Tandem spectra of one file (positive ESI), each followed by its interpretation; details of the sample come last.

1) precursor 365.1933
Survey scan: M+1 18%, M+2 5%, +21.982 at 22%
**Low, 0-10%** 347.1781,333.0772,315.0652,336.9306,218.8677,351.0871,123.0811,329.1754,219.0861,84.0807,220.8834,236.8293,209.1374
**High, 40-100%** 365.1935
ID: Low-mass fragments fit 123.0811 C8H11O+, 84.0807 C5H10N+. No confident formula. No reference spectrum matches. Eluted at 579 s. Energy setting: 32.

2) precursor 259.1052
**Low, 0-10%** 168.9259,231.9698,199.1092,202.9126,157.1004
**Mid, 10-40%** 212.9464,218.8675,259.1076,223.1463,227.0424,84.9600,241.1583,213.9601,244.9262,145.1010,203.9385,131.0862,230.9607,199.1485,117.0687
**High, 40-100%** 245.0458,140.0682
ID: Low-mass fragments fit 131.0862 C10H11+. No confident formula. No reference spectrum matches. The spectrum may be mixed. Eluted at 580 s. Energy setting: 32.

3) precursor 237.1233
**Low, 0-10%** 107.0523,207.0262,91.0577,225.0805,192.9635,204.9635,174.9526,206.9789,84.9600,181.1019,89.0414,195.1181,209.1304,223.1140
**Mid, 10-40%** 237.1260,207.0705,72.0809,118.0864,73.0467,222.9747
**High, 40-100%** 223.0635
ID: Likely siloxane background ion. (p = 0.95) The spectrum may be mixed. Eluted at 580 s. Energy setting: 32.

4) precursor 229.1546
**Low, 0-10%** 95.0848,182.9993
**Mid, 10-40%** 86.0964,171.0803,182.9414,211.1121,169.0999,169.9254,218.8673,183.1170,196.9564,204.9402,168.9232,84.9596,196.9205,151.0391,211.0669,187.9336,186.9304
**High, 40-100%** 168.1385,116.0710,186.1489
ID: Neutral losses: HNCO to 186.1489. Low-mass fragments fit 168.1385 C10H18NO+, 116.0710 C5H10NO2+, 86.0964 C5H12N+. Candidate ion formulas, none certain: C11H21N2O3+ (32% of fragment height). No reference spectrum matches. The spectrum may be mixed. Eluted at 580 s. Energy setting: 32.

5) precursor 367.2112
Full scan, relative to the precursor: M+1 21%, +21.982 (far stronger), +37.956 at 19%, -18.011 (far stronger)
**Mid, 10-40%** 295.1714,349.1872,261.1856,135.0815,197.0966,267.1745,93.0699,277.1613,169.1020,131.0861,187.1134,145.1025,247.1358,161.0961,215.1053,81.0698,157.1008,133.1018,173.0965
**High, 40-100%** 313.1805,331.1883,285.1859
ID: Likely formula C20H30O6 ([M+H]+, ion C20H31O6+). (p = 0.78). Eluted at 582 s. Energy setting: 32.
Assigned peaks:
81.0698 C6H9+
93.0699 C7H9+
131.0861 C10H11+
133.1018 C10H13+
135.0815 C9H11O+
157.1008 C12H13+
161.0961 C11H13O+
169.1020 C13H13+
173.0965 C12H13O+
197.0966 C14H13O+
261.1856 C17H25O2+
267.1745 C19H23O+
285.1859 C19H25O2+ (CH6O4 lost)
313.1805 C20H25O3+ (3 H2O lost)

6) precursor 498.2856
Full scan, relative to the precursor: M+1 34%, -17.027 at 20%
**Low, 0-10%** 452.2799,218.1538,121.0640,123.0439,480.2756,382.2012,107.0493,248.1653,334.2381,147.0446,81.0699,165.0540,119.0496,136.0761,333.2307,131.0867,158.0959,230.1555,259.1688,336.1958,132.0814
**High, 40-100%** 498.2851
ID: Likely formula C29H39NO6 ([M+H]+, ion C29H40NO6+). (p = 0.75). Eluted at 582 s. Energy setting: 32.
Assigned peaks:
81.0699 C6H9+
107.0493 C7H7O+
119.0496 C8H7O+
121.0640 C8H9O+
123.0439 C7H7O2+
132.0814 C9H10N+
136.0761 C8H10NO+
147.0446 C9H7O2+
158.0959 C11H12N+
165.0540 C9H9O3+
218.1538 C14H20NO+
248.1653 C15H22NO2+
259.1688 C17H23O2+
333.2307 C20H31NO3+•
334.2381 C20H32NO3+
336.1958 C22H26NO2+
382.2012 C23H28NO4+
452.2799 C28H38NO4+ (CH2O2 lost)
480.2756 C29H38NO5+ (H2O lost)
498.2851 C29H40NO6+ (precursor)

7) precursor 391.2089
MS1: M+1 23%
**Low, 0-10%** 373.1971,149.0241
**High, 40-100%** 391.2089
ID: Tentative composition C20H32NaO6+. Eluted at 582 s. Energy setting: 32.

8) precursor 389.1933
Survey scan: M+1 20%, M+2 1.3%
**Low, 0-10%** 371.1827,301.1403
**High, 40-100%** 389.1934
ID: Likely formula C20H30O6 ([M+Na]+, ion C20H30NaO6+). (p = 0.85). Eluted at 582 s. Energy setting: 32.
Assigned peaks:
301.1403 C16H22NaO4+ (C4H8O2 lost)
371.1827 C20H28NaO5+ (H2O lost)
389.1934 C20H30NaO6+ (precursor)

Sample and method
Acquired on: Thermo Q Exactive HF-X Orbitrap
Preparation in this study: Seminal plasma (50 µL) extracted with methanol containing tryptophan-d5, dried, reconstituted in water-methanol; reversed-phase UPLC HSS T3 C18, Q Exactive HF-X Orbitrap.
Run type: pooled QC
Sample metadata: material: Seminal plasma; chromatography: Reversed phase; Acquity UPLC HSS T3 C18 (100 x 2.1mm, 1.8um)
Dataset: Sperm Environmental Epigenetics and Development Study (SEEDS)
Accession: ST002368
